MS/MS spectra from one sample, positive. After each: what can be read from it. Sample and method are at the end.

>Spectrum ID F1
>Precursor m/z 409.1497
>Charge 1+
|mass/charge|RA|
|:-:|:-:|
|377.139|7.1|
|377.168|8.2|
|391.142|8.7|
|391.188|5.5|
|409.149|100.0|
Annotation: The ion is C20H25O9+. A better scan would help confirm this. Observed at 4.3 min.

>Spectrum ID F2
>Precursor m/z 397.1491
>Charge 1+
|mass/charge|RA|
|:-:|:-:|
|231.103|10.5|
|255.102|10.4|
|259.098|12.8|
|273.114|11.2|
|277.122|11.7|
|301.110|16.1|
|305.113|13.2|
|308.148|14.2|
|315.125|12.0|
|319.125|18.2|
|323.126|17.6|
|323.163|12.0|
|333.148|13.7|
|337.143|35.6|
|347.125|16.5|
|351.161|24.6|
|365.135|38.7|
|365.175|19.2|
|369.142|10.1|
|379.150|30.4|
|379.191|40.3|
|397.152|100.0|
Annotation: Reads as metal adduct ion. (p = 0.71). Observed at 4.4 min.

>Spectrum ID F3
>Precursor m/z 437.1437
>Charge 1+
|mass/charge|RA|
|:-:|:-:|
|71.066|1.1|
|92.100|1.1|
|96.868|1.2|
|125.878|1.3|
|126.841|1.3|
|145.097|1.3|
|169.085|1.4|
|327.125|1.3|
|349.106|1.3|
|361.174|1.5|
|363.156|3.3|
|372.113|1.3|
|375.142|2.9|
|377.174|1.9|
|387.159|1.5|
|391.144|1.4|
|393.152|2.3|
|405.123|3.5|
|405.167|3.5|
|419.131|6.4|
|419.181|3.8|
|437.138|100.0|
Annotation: Losses from the precursor: H2O to 419.131, CO2 to 393.152. Small ions: 145.097 C6H13N2O2+. Observed at 4.5 min.

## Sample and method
Source given for the study: environmental samples
Instrument: Q Exactive
Setting: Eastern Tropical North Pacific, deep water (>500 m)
Material: deep seawater dissolved organic matter
Study: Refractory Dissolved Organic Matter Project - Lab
